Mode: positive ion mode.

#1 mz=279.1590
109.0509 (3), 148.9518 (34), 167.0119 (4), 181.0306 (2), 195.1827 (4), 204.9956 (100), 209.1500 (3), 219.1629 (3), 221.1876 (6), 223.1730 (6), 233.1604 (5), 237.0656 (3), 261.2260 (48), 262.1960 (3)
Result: Ion formula C16H23O4+; adduct and structure open. A better scan would help confirm this. Some main peaks are unassigned, so the spectrum may be mixed. Observed at 12.5 min.

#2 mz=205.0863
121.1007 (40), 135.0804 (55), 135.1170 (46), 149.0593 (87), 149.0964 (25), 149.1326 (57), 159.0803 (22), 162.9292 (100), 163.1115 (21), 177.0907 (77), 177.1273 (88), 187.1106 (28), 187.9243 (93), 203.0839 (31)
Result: Ion formula probably C12H13O3+. This spectrum alone may not be enough to confirm it. Observed at 12.7 min.

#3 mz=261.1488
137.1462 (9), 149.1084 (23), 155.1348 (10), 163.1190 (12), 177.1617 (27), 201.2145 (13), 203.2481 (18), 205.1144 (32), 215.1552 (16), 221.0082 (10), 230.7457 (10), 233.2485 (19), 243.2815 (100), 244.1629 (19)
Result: Ion formula C16H21O3+; adduct and structure open. A better scan would help confirm this. Some main peaks are unassigned, so the spectrum may be mixed. Observed at 12.8 min.

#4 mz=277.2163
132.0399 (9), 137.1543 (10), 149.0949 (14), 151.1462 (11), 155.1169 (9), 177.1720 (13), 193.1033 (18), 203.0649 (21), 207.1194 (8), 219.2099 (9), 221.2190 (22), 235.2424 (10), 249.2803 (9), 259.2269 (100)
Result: Ion formula C18H29O2+; adduct and structure open. A better scan would help confirm this. Some main peaks are unassigned, so the spectrum may be mixed. Observed at 12.8 min.

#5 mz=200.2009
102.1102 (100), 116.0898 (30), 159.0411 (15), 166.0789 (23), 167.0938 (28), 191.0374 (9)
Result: Ion formula C12H26NO+; adduct and structure open. Some main peaks are unassigned, so the spectrum may be mixed. Observed at 12.8 min.

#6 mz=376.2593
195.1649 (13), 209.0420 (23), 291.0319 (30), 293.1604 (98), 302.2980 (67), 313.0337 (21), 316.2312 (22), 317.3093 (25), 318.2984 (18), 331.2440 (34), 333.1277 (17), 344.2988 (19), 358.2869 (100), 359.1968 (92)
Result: Ion formula C21H34N3O3+; adduct and structure open. A better scan would help confirm this. Observed at 12.9 min.

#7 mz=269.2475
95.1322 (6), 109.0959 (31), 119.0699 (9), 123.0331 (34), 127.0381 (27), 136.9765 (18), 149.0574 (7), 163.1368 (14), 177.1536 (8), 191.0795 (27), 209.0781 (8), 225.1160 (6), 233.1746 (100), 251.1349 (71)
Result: Ion formula C17H33O2+; adduct and structure open. A better scan would help confirm this. Some main peaks are unassigned, so the spectrum may be mixed. Observed at 13.0 min.

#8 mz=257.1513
135.0805 (6, C9H11O+ loss of C6H11NaO), 172.0499 (6, C9H9NaO2+•), 173.0577 (22, C9H10NaO2+ loss of C6H12), 173.0978 (5), 174.8438 (3), 187.0729 (9, C10H12NaO2+ loss of C5H10), 187.1120 (7, C13H15O+ loss of C2H7NaO), 201.0890 (6, C11H14NaO2+ loss of C4H8), 201.1274 (11, C14H17O+ loss of CH5NaO), 215.1048 (4, C12H16NaO2+ loss of C3H6), 215.1438 (5, C15H19O+ loss of H3NaO), 229.1261 (3), 229.1950 (7), 257.1518 (100, precursor)
Result: Ion formula probably C15H22NaO2+. (p = 0.51). Observed at 13.0 min.

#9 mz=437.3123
207.1124 (1), 210.1870 (1), 290.1858 (2), 308.1967 (79, C16H26N3O3+ loss of C7H15NO), 374.2435 (47, C21H32N3O3+ loss of C2H9NO), 384.3261 (2), 385.3107 (5), 392.2541 (100, C21H34N3O4+ loss of C2H7N), 402.3372 (3), 403.3220 (2)
Result: Ion formula probably C23H41N4O4+. (p = 0.54). Observed at 13.0 min.

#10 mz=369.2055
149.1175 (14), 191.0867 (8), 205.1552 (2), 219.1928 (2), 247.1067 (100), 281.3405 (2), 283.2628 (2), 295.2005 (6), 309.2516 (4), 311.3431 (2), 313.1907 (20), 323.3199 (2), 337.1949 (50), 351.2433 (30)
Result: Ion formula C23H29O4+; adduct and structure open. A better scan would help confirm this. Some main peaks are unassigned, so the spectrum may be mixed. Observed at 13.1 min.

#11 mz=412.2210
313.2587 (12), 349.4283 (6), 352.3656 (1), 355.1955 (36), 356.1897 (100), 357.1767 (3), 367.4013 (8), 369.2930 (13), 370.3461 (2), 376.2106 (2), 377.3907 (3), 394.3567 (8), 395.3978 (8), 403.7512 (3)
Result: Ion formula probably C21H31N3NaO4+. This ion alone may not settle the call. Some main peaks are unassigned, so the spectrum may be mixed. Observed at 13.2 min.

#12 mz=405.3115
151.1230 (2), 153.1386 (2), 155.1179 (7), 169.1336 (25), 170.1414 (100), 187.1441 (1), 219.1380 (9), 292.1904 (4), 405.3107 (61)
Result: Candidate ion formulas, none certain: C24H41N2O3+ (100% of fragment height). If right, neutral C24H40N2O3, [M+H]+. If C24H41N2O3+: assigned ions: 292.1904 C17H26NO3+, 219.1380 C14H19O2+, 169.1336 C9H17N2O+, 155.1179 C8H15N2O+. Observed at 13.2 min.

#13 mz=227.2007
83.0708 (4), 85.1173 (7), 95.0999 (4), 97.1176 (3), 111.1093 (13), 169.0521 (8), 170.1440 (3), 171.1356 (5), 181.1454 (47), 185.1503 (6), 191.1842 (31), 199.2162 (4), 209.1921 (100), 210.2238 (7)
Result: Ion C14H27O2+, likely [M+H]+ of C14H26O2; structure open. Observed at 13.3 min.

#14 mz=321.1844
91.0539 (7, C7H7+), 105.0696 (71, C8H9+), 119.0854 (100, C9H11+), 139.0753 (10, C8H11O2+ loss of C14H14), 157.1010 (6, C12H13+ loss of C10H12O2), 171.1164 (6, C13H15+ loss of C9H10O2), 185.0961 (4), 201.0912 (4, C13H13O2+ loss of C9H12), 203.1067 (5, C13H15O2+ loss of C9H10), 225.1272 (3), 233.1328 (7, C18H17+ loss of C4H8O2), 243.1377 (6, C16H19O2+ loss of C6H6), 275.1793 (6, C21H23+ loss of CH2O2), 321.1820 (11, precursor)
Result: Ion C22H25O2+, likely [M+H]+ of C22H24O2; structure open. (p = 0.88). Observed at 13.3 min.

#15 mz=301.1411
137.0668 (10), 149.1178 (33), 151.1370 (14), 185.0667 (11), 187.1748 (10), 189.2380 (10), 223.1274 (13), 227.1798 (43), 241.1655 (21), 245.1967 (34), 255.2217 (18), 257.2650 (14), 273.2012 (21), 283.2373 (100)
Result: Ion formula probably C16H22NaO4+. Some main peaks are unassigned, so the spectrum may be mixed. Observed at 13.4 min.

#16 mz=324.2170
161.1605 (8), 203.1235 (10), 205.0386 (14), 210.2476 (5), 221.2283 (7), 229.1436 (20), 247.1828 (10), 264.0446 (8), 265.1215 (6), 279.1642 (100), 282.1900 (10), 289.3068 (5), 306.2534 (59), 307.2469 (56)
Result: Ion formula probably C18H30NO4+. Some main peaks are unassigned, so the spectrum may be mixed. Observed at 13.4 min.

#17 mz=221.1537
99.0798 (1, C6H11O+ loss of C8H10O), 133.0649 (1, C9H9O+ loss of C5H12O), 135.0806 (1, C9H11O+ loss of C5H10O), 147.0801 (1, C10H11O+ loss of C4H10O), 151.0754 (2, C9H11O2+ loss of C5H10), 160.9270 (1), 161.0960 (1, C11H13O+ loss of C3H8O), 165.0911 (2, C10H13O2+ loss of C4H8), 175.1119 (2, C12H15O+ loss of C2H6O), 178.0775 (1), 193.1012 (5), 193.1225 (2, C12H17O2+ loss of C2H4), 203.1432 (4, C14H19O+ loss of H2O), 221.1536 (100, precursor)
Result: Ion C14H21O2+, likely [M+H]+ of C14H20O2; structure open. (p = 0.88). Observed at 13.5 min.

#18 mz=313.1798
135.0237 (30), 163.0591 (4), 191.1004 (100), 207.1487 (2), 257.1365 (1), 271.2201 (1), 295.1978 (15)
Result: Ion formula C20H25O3+; adduct and structure open. A better scan would help confirm this. Some main peaks are unassigned, so the spectrum may be mixed. Observed at 13.6 min.

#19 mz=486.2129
116.1069 (28), 127.9086 (5), 142.0430 (5), 149.0232 (25, C8H5O3+), 160.1445 (6), 199.0771 (11), 217.0855 (26, C13H13O3+), 235.0963 (46, C13H15O4+), 297.0372 (8), 303.1607 (7), 319.1931 (6), 383.1127 (29, C21H19O7+ loss of C5H13NO), 401.1231 (100, C21H21O8+ loss of C5H11N), 469.1863 (23, C26H29O8+ loss of NH3)
Result: Ion formula probably C26H32NO8+. (p = 0.81). Observed at 13.6 min.

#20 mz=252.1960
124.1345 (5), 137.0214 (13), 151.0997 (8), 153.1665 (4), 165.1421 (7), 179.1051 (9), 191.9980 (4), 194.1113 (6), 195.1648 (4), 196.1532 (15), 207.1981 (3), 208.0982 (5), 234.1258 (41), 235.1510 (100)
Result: Ion formula C15H26NO2+; adduct and structure open. A better scan would help confirm this. Some main peaks are unassigned, so the spectrum may be mixed. Observed at 13.6 min.

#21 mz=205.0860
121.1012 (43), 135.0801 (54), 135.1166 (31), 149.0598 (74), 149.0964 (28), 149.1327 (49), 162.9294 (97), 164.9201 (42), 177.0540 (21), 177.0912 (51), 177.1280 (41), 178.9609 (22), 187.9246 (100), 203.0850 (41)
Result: Ion formula probably C12H13O3+. This spectrum alone may not be enough to confirm it. Observed at 13.7 min.

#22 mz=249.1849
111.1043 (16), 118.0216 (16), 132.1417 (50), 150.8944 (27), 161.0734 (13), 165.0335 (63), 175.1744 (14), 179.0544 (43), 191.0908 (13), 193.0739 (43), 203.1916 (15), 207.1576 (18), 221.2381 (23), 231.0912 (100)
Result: Ion formula C16H25O2+; adduct and structure open. A better scan would help confirm this. Some main peaks are unassigned, so the spectrum may be mixed. Observed at 13.7 min.

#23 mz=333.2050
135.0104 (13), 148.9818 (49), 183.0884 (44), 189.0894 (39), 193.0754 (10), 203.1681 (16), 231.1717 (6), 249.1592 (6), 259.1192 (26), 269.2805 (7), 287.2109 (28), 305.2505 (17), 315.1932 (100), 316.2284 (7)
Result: Ion formula probably C20H29O4+. A better scan would help confirm this. Some main peaks are unassigned, so the spectrum may be mixed. Observed at 13.9 min.

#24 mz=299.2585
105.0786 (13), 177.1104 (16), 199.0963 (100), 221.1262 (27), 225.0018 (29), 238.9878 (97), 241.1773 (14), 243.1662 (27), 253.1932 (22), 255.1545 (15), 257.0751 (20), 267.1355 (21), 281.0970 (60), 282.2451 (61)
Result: Ion formula probably C18H35O3+. A better scan would help confirm this. Some main peaks are unassigned, so the spectrum may be mixed. Observed at 14.0 min.

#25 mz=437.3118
290.1856 (2), 308.1967 (85, C16H26N3O3+ loss of C7H15NO), 374.2436 (51, C21H32N3O3+ loss of C2H9NO), 392.2542 (100, C21H34N3O4+ loss of C2H7N)
Result: Ion formula probably C23H41N4O4+. (p = 0.54). Observed at 14.1 min.

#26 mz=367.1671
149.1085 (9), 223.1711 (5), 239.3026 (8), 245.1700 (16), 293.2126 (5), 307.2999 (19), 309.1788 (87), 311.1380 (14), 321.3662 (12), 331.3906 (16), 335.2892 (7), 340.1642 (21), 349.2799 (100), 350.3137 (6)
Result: Ion formula probably C24H24NaO2+. This ion alone may not settle the call. Some main peaks are unassigned, so the spectrum may be mixed. Observed at 14.3 min.

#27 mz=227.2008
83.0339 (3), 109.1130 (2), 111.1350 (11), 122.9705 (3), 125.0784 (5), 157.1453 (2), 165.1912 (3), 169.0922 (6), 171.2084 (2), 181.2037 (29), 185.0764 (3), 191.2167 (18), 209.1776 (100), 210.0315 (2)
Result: Ion formula C14H27O2+; adduct and structure open. A better scan would help confirm this. Some main peaks are unassigned, so the spectrum may be mixed. Observed at 14.3 min.

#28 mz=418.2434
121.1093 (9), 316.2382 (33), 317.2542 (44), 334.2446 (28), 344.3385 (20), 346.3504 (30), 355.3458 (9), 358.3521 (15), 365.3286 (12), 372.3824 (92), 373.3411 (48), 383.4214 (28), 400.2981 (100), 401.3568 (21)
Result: Ion formula probably C21H32N5O4+. A better scan would help confirm this. Some main peaks are unassigned, so the spectrum may be mixed. Observed at 14.3 min.

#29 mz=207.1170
91.0539 (85, C7H7+ loss of C9H8), 123.0806 (7), 129.0699 (49, C10H9+ loss of C6H6), 135.0805 (13), 149.0961 (23), 151.0754 (24), 161.0961 (8), 163.1118 (13), 164.9302 (4), 165.0911 (13), 165.1133 (3), 179.1068 (6), 189.1278 (9), 207.1171 (100, precursor)
Result: Ion formula probably C16H15+. (p = 0.51). Observed at 14.3 min.

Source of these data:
Species: Homo sapiens
Acquired on: LTQ Orbitrap Velos
Preparation in this study: MPLEx chloroform/methanol extraction of cells; lipid (organic) phase dried and analysed by LC-MS/MS on an LTQ Orbitrap Velos, HSS T3 column, positive mode.
Method: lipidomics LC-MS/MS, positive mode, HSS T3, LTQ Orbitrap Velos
Material: primary lung fibroblasts
Time: 0 h
Treatment: mock infection (no virus)
Project: Primary human fibroblasts lipidome response to an icMERS coronavirus
Tags: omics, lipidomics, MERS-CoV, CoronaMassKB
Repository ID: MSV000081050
